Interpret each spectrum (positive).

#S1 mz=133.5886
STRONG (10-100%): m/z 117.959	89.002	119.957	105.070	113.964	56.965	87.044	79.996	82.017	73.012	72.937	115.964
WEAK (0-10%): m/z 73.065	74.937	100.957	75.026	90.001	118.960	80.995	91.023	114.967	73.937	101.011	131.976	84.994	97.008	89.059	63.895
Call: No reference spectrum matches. No confident formula. RT = 891 s

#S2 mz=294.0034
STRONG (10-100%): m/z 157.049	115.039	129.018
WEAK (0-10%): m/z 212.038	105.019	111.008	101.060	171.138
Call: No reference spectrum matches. Formula candidates: C7H10N3O6P2+, score 0.22. By mass alone: 129.018 C5H5O4+, 115.039 C5H7O3+. RT = 894 s

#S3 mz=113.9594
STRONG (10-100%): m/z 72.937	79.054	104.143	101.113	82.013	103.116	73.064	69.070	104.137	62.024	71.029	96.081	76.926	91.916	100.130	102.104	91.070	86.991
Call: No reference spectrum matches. No confident formula. RT = 882 s

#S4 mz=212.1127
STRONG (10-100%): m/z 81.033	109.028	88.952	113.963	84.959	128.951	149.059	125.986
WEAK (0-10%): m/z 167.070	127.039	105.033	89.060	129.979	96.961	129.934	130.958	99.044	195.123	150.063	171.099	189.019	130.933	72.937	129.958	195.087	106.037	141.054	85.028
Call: Tentatively Quebrachitol, COC1C(O)C(O)C(O)C(O)C1O or a related isomer (C7H14O6, [M+NH4]+). Much of the strong signal is not assigned to this ion. RT = 889 s

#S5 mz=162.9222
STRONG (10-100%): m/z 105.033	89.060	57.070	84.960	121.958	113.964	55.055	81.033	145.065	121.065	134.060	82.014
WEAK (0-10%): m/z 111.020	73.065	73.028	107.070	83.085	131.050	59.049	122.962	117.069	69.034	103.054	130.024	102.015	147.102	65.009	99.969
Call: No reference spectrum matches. No confident formula. RT = 891 s

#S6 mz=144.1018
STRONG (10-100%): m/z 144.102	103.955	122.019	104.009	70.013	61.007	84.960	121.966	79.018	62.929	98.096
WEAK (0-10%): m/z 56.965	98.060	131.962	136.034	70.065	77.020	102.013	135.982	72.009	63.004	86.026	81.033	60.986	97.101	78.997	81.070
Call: Best ion formula, uncertain: C7H14NO2+. This spectrum alone may not be enough to confirm it. Much of the strong signal is not assigned to this ion. RT = 897 s

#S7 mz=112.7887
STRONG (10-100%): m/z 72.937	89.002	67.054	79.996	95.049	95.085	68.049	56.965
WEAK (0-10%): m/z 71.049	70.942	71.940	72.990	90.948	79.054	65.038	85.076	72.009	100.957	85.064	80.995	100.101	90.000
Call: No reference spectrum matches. No confident formula. RT = 891 s

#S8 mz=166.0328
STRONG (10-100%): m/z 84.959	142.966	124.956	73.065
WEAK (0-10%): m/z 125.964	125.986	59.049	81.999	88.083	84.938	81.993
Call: Reads as inorganic or metal-containing ion. RT = 875 s

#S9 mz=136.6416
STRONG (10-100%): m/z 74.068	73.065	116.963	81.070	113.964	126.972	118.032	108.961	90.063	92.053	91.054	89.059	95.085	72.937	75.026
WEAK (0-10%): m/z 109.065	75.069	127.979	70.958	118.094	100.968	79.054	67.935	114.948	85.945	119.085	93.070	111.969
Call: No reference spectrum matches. No confident formula. RT = 887 s

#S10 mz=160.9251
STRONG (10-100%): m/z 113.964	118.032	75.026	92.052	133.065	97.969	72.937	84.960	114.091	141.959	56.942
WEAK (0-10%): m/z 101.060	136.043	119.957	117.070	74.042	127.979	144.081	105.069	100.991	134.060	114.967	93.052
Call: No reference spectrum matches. No confident formula. RT = 891 s

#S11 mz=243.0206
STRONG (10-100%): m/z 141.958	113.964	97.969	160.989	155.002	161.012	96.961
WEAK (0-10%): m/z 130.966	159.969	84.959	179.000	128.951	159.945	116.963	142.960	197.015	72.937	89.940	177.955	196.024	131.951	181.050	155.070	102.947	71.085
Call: Reads as inorganic or metal-containing ion. RT = 894 s

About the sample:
Listed for the study as a whole: Aspergillaceae sp., Meruliaceae sp.
Instrument: Q Exactive Plus
Study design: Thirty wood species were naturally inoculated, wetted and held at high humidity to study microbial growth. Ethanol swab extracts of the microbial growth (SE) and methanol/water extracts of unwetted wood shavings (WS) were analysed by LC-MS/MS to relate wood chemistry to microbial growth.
Material: unwetted wood shavings
Extract: 50/50 methanol/water
Data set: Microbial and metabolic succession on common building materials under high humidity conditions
